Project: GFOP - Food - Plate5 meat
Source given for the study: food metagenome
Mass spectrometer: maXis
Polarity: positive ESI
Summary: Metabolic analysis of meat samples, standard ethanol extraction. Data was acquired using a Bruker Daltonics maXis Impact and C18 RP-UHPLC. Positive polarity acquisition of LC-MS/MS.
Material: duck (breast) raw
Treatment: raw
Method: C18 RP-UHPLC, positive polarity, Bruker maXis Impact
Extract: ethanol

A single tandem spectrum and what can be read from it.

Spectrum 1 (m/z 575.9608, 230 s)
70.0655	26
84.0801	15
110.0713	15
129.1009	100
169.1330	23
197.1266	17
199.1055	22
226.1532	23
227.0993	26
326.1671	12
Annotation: Small ions: 110.0713 C5H8N3+, 84.0801 C5H10N+, 70.0655 C4H8N+. Commonly read as 84.0801 (lysine or pipecolate immonium), 70.0655 (proline immonium), though other structures fit. Formula: undetermined. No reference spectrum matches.
